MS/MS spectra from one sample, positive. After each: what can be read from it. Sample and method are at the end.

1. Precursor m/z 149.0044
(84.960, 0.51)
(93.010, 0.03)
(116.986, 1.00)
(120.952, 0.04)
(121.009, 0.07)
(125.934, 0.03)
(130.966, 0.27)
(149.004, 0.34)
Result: Likely inorganic or metal-containing ion. (p = 0.80). Retention 3.8 min.

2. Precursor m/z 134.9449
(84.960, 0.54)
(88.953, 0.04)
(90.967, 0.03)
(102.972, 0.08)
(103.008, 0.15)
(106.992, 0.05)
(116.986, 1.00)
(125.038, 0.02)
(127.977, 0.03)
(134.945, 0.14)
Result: Likely inorganic or metal-containing ion. (p = 0.80). Retention 3.8 min.

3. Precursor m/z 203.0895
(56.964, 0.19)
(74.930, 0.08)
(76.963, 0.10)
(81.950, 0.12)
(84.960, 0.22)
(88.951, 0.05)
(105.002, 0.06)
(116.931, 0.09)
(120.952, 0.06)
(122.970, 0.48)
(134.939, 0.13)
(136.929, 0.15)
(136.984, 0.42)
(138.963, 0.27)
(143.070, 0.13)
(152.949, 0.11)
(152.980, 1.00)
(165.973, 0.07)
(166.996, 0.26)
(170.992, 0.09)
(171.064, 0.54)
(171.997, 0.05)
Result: Precursor loses CH4O to 171.064. No formula scored well. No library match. Retention 4.1 min.

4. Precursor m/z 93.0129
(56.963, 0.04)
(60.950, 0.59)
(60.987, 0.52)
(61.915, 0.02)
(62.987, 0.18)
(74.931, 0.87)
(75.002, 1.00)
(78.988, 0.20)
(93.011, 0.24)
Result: Precursor loses H2O to 75.002, CH4O to 60.987. No formula scored well. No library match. Retention 4.1 min.

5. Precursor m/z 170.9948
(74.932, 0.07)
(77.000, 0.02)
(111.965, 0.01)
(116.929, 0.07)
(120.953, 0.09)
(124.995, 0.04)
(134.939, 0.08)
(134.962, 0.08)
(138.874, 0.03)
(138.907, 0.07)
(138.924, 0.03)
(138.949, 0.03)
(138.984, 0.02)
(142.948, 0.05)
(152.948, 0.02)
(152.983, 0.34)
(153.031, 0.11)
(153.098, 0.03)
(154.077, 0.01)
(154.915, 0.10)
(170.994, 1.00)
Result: Likely inorganic or metal-containing ion. (p = 0.65). Retention 3.8 min.

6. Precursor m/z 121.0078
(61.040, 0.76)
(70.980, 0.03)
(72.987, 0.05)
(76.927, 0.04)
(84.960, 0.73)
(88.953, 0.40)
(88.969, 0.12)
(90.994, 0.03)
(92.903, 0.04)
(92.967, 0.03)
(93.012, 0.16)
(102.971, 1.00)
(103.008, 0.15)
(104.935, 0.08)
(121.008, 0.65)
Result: Likely inorganic or metal-containing ion. (p = 0.80). Retention 3.9 min.

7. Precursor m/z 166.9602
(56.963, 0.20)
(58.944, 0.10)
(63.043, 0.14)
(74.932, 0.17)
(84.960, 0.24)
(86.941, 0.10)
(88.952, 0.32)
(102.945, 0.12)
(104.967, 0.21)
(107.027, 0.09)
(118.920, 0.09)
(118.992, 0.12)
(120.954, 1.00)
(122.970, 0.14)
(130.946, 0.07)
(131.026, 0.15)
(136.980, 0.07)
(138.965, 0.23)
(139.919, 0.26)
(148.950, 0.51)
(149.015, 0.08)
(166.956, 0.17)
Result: Likely inorganic or metal-containing ion. (p = 0.65). Retention 3.8 min.

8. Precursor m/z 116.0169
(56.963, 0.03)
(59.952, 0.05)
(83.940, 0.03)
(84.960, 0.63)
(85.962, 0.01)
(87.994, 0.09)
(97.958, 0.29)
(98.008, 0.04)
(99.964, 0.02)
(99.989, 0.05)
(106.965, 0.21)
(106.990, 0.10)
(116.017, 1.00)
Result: Tentative composition C4H6NOS+. Retention 3.9 min.

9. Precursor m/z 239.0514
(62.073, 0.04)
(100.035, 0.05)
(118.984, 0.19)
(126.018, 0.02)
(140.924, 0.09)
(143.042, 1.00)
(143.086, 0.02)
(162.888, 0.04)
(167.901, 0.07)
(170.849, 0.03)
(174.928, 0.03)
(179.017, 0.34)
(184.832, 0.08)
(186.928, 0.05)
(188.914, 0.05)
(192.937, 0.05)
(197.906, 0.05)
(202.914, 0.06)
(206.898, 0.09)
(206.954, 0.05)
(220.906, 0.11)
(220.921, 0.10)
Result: Likely inorganic or metal-containing ion. (p = 0.65). Retention 3.9 min.

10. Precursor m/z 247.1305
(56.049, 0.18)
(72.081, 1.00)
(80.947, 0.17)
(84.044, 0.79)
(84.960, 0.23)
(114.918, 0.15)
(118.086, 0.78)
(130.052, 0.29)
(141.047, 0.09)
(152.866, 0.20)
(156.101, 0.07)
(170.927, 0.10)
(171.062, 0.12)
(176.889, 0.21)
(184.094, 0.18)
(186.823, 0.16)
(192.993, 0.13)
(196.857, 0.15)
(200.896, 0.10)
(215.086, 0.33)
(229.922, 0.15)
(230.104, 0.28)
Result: C10H19N2O5+; most likely C10H18N2O5 as [M+H]+. No structure assigned. Likely class: Carboxylic acids and derivatives. This scan alone may not settle the call. (p = 0.73). Retention 4.1 min.
Possible structures for C10H18N2O5 [M+H]+ (probability): gamma-glutamylvaline, CC(C)C(NC(=O)CCC(N)C(=O)O)C(=O)O 28%; 2-amino-5-[[(1S)-1-carboxybutyl]amino]-5-oxopentanoic acid, CCCC(NC(=O)CCC(N)C(=O)O)C(=O)O 13%; none of these 59%
Peak assignments: 130.052 C8H6N2+•; 118.086 C5H12NO2+; 84.044 C4H6NO+; 72.081 C4H10N+; 56.049 C3H6N+

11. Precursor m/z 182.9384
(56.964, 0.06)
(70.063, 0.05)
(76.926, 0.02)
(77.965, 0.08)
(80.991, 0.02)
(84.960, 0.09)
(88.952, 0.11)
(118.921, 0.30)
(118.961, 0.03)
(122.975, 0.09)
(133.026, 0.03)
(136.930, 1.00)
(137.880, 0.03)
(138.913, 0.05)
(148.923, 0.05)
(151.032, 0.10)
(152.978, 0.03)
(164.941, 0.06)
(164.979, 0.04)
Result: Likely inorganic or metal-containing ion. (p = 0.80). Retention 4.0 min.

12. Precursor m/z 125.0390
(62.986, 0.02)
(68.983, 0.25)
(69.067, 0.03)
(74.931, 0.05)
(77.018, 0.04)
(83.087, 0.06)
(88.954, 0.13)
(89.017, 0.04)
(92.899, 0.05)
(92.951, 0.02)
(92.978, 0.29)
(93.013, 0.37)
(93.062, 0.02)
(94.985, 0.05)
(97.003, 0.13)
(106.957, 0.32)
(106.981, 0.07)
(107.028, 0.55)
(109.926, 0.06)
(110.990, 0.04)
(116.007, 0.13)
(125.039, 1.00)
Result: Probably not a sample metabolite as such: aluminium adduct ion, AlC2H10O4+. (p = 0.79). Retention 3.8 min.

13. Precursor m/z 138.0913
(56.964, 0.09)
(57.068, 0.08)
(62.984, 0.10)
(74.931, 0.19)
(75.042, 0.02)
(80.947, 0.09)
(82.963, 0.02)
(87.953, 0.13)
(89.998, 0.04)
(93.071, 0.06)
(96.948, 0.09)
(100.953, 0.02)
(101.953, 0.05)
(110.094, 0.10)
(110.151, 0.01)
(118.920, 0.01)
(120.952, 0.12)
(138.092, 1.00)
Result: Precursor loses CH3NO to 93.071. No formula scored well. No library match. Retention 4.1 min.

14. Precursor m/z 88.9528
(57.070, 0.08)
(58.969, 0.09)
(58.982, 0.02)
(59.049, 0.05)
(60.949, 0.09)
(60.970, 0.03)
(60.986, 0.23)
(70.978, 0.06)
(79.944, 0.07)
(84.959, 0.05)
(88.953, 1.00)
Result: Likely inorganic or metal-containing ion. (p = 0.80). Retention 4.0 min.

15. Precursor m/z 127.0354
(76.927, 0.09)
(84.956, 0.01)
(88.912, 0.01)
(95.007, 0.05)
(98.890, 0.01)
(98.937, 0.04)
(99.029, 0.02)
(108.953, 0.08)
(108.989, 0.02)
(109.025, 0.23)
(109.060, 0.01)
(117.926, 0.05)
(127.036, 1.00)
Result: Probably not a sample metabolite as such: magnesium adduct ion, MgC3H7N2O2+. This scan alone may not settle the call. (p = 0.69). Retention 4.1 min.

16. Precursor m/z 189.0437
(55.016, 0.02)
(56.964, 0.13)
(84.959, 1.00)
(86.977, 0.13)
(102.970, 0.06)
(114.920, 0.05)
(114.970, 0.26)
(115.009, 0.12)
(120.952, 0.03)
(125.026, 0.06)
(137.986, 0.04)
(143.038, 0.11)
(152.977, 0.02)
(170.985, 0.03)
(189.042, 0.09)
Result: Probably not a sample metabolite as such: calcium adduct ion, CaC6H13O4+. (p = 0.72). Retention 3.7 min.

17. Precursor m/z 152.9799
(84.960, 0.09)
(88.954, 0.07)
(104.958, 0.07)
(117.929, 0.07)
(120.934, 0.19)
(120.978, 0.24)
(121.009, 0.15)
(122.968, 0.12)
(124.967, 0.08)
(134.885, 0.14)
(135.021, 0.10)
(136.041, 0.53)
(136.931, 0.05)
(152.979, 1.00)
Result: Likely inorganic or metal-containing ion. (p = 0.65). Retention 3.8 min.

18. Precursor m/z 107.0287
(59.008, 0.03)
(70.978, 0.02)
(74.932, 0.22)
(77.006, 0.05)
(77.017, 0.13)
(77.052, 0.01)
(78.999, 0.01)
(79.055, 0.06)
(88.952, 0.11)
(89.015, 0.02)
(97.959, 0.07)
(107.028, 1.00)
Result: Precursor loses CH2O to 77.017. No formula scored well. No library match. Retention 4.2 min.

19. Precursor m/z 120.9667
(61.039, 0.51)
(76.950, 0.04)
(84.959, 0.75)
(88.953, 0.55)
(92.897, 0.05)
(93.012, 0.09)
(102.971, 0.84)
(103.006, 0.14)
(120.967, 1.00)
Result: Likely inorganic or metal-containing ion. (p = 0.80). Retention 3.9 min.

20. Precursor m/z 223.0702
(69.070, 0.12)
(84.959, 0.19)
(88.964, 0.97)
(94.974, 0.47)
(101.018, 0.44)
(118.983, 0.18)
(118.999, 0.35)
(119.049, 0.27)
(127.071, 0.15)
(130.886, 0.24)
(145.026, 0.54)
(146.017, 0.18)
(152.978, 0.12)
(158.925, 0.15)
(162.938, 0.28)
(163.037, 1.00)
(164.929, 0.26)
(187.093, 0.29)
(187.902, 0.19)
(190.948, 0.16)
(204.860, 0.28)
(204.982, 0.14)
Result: Precursor loses HCl to 187.093. No formula scored well. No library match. Retention 3.8 min.

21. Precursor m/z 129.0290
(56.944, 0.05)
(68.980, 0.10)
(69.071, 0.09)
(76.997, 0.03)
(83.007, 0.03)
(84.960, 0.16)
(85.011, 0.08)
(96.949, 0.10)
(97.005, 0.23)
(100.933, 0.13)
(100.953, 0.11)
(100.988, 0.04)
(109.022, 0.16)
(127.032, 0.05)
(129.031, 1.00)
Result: Likely inorganic or metal-containing ion. This scan alone may not settle the call. (p = 0.78). Retention 4.0 min.

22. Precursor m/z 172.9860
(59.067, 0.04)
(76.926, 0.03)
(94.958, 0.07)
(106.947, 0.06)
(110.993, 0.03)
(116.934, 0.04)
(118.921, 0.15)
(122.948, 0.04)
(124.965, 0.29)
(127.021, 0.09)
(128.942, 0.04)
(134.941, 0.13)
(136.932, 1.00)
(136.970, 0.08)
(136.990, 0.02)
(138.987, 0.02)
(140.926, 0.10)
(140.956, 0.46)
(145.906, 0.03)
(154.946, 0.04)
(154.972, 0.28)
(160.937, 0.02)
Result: Likely inorganic or metal-containing ion. (p = 0.80). Retention 3.9 min.

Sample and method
Organism: Mus musculus
Mass spectrometer: 6545 Q-TOF LC/MS
Sample metadata: latitude and longitude as deposited: 40.00 N, 83.02 W; health: ARDS; material: bronchoalveolar lavage fluid; treatment: ARDS, engineered EVs (IL10); extract: chloroform-methanol-water (1:3:1)
Study: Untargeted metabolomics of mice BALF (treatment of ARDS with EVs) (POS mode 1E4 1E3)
